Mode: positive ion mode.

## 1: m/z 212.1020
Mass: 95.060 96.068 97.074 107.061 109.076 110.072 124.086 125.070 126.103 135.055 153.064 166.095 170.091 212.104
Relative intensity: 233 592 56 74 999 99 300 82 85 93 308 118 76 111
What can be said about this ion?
Precursor loses CH2O2 to 166.095. Main product ions: 124.086 C6H10N3+, 109.076 C6H9N2+. [M+H]+ of C9H13N3O3, probably N-Acetyl-3-methylhistidine, CC(=O)NC(Cc1cncn1C)C(=O)O. Class: Carboxylic acids and derivatives. (p = 0.77). RT = 0.2 min.
Ranked candidates for C9H13N3O3 [M+H]+: N-Acetyl-3-methylhistidine, CC(=O)NC(Cc1cncn1C)C(=O)O, p=0.77 | N-Acetyl-1-methyl-histidine, CC(=O)NC(Cc1cn(C)cn1)C(=O)O, p=0.03 | none of these, p=0.20

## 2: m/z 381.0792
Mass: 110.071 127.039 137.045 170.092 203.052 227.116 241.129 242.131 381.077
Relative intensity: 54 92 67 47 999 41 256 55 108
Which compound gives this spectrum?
Ranked ion formulas (unconfirmed): C13H21N2O7S2+ (score 0.10, explains 94%). RT = 0.3 min

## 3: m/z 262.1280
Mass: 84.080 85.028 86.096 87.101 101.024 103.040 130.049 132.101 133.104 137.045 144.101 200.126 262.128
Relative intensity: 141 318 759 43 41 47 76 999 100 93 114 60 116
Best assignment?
Precursor loses C6H8O6 to 86.096. Fragment formulas: 132.101 C6H14NO2+, 86.096 C5H12N+, 85.028 C4H5O2+. Ion formula probably C11H20NO6+. (p = 0.62). RT = 0.3 min

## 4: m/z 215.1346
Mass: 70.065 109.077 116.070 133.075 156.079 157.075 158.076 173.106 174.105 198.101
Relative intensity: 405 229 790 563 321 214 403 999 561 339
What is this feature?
Small ions: 109.077 C6H9N2+. RT = 0.6 min

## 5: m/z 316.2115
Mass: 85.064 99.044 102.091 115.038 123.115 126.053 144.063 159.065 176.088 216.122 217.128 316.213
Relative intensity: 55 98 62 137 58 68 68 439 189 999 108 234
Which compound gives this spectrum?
Fragment formulas: 216.122 C10H18NO4+, 159.065 C7H11O4+. [M+H]+ of C16H29NO5; best candidate, uncertain: COC(=O)CCC(=O)OCCN1C(C)(C)CC(O)CC1(C)C. (p = 0.65). RT = 1.4 min.
Ranked candidates for C16H29NO5 [M+H]+: COC(=O)CCC(=O)OCCN1C(C)(C)CC(O)CC1(C)C, p=0.65 | C=C(CC(=O)OC)OOCCN1C(C)(C)CC(O)CC1(C)C, p=0.06 | COC(=O)CCC(=O)OCCN1C(C)(C)CCC(O)C1(C)C, p=0.03 | none of these, p=0.26

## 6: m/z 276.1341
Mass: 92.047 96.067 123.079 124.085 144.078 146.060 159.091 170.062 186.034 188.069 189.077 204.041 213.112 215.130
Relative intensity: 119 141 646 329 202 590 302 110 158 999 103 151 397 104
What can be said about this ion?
Peaks explained: 188.069 C11H10NO2+, 159.091 C10H11N2+, 146.060 C9H8NO+, 123.079 C8H11O+. C14H18N3O3+; most likely C14H17N3O3 as [M+H]+. No structure assigned. (p = 0.73). RT = 2.0 min.
Ranked candidates for C14H17N3O3 [M+H]+: Alanyl-tryptophan, CC(N)C(=O)NC(Cc1c[nH]c2ccccc12)C(=O)O, p=0.39 | 2-(3-aminopropanoylamino)-3-(1H-indol-3-yl)propanoic acid, NCCC(=O)NC(Cc1c[nH]c2ccccc12)C(=O)O (in silico), p=0.04 | none of these, p=0.57

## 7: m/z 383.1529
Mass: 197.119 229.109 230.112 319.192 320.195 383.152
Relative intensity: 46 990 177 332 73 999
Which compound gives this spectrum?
Ranked ion formulas (unconfirmed): C20H23N4O2S+ (score 0.39, explains 91%). RT = 2.7 min

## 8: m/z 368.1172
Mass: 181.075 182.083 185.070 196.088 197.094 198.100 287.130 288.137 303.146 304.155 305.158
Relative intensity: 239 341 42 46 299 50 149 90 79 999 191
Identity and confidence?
Unknown. RT = 3.0 min

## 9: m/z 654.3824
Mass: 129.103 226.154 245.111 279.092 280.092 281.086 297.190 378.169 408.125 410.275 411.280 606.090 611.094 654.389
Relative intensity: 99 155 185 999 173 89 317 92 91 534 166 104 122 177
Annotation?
Small ions: 129.103 C6H13N2O+. RT = 3.0 min

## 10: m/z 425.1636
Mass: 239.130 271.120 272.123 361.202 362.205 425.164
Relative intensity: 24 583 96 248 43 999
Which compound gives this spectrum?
Ranked ion formulas (unconfirmed): C22H30KN2O2S+ (score 0.77, explains 91%); C22H25N4O3S+ (score 0.21, explains 81%). The first would be C22H30N2O2S as [M+K]+. Under C22H30KN2O2S+: fragment formulas: 361.202 C22H30KN2+, 271.120 C14H20KN2O+. RT = 3.0 min

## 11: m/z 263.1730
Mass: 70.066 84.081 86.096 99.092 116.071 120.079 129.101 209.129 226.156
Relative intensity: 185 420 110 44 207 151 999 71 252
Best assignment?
Small ions: 116.071 C5H10NO2+, 84.081 C5H10N+, 70.066 C4H8N+. Possible markers: 84.081 (lysine or pipecolate immonium), 70.066 (proline immonium). Ranked ion formulas (unconfirmed): C15H23N2O2+ (score 0.29, explains 88%). RT = 3.1 min

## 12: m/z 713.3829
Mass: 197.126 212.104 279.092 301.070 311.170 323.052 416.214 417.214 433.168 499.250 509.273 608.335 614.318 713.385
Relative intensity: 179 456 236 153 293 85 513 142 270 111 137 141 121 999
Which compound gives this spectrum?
C31H53N8O11+; most likely C31H52N8O11 as [M+H]+. No structure assigned. This scan alone may not settle the call. (p = 0.84). RT = 3.2 min.
Ranked candidates for C31H52N8O11 [M+H]+: CC(C)C(N)C(=O)N1CCCC1C(=O)NC(C(=O)N1CCCC1C(=O)NC(CC(N)=O)C(=O)NC(C(=O)NC(CO)C(=O)O)C(C)C)C(C)O (in silico), p=0.12 | none of these, p=0.88

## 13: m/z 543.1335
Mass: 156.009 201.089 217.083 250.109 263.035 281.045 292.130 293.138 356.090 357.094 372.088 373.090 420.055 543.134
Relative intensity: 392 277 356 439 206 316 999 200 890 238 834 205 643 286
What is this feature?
Ranked ion formulas (unconfirmed): C17H28N4O14P+ (score 0.15, explains 100%). RT = 3.5 min

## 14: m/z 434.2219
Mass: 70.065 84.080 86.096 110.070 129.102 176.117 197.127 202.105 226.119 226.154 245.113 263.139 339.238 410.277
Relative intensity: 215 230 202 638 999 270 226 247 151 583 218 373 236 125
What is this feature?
Small ions: 86.096 C5H12N+, 84.080 C5H10N+, 70.065 C4H8N+. Possible markers: 86.096 (leucine or isoleucine immonium), 84.080 (lysine or pipecolate immonium), 70.065 (proline immonium). RT = 3.6 min

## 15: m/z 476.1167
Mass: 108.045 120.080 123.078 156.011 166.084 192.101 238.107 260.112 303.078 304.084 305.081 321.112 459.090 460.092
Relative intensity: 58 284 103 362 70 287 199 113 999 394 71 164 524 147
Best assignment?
Precursor loses NH3 to 459.090. Fragments: 459.090 C19H19N6O4S2+, 156.011 C6H6NO2S+. C19H22N7O4S2+; most likely C19H21N7O4S2 as [M+H]+. No structure assigned. Class: Benzene and substituted derivatives. (p = 0.87). RT = 3.6 min.
Ranked candidates for C19H21N7O4S2 [M+H]+: Cc1cc(C)nc(NS(=O)(=O)c2ccc(NC(N)=NS(=O)(=O)c3ccc(N)cc3)cc2)n1 (in silico), p=0.20 | none of these, p=0.80

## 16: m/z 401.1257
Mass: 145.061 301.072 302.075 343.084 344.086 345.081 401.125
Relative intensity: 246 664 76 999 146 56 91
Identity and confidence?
Composition C17H22N4NaO4S+; not identified further. Another ion of the same compound would help confirm this. RT = 3.7 min

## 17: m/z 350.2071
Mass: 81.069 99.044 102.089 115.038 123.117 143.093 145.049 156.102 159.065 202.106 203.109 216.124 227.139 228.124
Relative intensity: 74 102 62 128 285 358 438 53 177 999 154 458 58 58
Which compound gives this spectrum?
Small ions: 123.117 C9H15+. Ranked ion formulas (unconfirmed): C18H28N3O4+ (score 0.38, explains 89%). RT = 3.7 min

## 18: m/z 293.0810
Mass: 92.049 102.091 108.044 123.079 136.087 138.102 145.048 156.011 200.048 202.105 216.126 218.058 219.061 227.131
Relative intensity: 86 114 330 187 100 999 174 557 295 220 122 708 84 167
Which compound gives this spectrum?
Small ions: 92.049 C6H6N+. RT = 3.8 min

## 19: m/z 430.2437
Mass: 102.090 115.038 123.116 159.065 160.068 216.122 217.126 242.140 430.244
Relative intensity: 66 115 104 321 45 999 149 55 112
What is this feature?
Fragments: 242.140 C12H20NO4+, 216.122 C10H18NO4+, 159.065 C7H11O4+, 123.116 C9H15+, 115.038 C5H7O3+, 102.090 C5H12NO+. [M+H]+ of C21H35NO8, probably COC(=O)CCC(=O)OCCN1C(C)(C)CC(OC(=O)CCC(=O)OC)CC1(C)C. (p = 0.78). RT = 3.9 min.
Ranked candidates for C21H35NO8 [M+H]+: COC(=O)CCC(=O)OCCN1C(C)(C)CC(OC(=O)CCC(=O)OC)CC1(C)C, p=0.78 | none of these, p=0.22

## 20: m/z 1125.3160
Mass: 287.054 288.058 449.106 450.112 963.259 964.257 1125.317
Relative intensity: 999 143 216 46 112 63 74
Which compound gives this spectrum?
Precursor loses C6H10O5 to 963.259. Main product ions: 449.106 C21H21O11+, 287.054 C15H11O6+. [M]+ of C53H57O27; a weak lead is COc1cc(C=CC(=O)OCC2OC(OC3C(Oc4cc5c(OC6OC(CO)C(O)C(O)C6O)cc(O)cc5[o+]c4-c4ccc(O)c(O)c4)OC(COC(=O)C=Cc4ccc(O)cc4)C(O)C3O)C(O)C(O)C2O)cc(OC)c1O or something close to it. Class: Flavonoids. (p = 0.53). RT = 4.0 min

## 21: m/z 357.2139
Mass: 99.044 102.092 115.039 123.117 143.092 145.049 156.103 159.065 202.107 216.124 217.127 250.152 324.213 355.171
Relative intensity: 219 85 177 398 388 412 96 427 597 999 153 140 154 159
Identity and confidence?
Probably not a sample metabolite as such: magnesium adduct ion, MgC17H34N2O2Cl+. (p = 0.51). RT = 4.0 min

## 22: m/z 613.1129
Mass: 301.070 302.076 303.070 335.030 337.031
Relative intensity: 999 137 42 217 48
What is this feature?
Ranked ion formulas (unconfirmed): C27H26NaO15+ (score 0.30, explains 100%). RT = 4.2 min

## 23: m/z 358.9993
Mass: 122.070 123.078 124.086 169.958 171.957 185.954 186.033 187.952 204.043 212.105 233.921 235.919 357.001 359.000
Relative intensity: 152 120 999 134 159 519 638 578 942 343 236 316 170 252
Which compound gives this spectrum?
Not annotated. RT = 4.4 min

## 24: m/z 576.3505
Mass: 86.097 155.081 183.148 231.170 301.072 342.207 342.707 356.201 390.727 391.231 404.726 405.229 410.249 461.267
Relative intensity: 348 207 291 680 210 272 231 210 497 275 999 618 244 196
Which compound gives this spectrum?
Ion formula probably C28H46N7O6+. This spectrum alone may not be enough to confirm it. (p = 0.59). RT = 4.6 min

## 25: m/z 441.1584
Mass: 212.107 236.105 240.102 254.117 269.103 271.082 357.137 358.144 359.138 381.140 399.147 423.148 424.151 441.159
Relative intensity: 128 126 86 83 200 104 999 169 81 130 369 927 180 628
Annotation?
Precursor loses H2O to 423.148, C2H2O to 399.147. Ranked ion formulas (unconfirmed): C22H25N4O4S+ (score 0.27, explains 91%). RT = 4.6 min

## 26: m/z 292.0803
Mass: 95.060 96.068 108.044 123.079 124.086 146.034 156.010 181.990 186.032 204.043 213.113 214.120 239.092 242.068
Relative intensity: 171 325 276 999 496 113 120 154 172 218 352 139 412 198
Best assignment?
Unknown. RT = 4.6 min

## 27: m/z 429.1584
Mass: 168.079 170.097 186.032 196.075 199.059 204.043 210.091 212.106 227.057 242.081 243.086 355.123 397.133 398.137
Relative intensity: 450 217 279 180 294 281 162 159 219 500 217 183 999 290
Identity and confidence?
Precursor loses CH4O to 397.133. Main product ions: 397.133 C20H21N4O3S+, 242.081 C14H12NO3+, 199.059 C10H7N4O+. C21H25N4O4S+; most likely C21H24N4O4S as [M+H]+. No structure assigned. (p = 0.75). RT = 4.7 min

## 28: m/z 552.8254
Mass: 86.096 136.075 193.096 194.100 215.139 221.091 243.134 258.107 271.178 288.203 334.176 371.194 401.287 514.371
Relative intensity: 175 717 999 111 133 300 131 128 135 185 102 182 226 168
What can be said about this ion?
Small ions: 86.096 C5H12N+. RT = 4.7 min

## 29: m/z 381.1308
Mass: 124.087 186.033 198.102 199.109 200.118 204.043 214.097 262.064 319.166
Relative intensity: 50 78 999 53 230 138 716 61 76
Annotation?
Ranked ion formulas (unconfirmed): C16H22N4O5P+ (score 0.10, explains 94%). RT = 4.9 min

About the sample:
Mass spectrometer: maXis
Run type: blank
Method: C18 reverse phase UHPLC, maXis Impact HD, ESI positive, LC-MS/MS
Project: GFOP - Food - Italy - Italy plate1
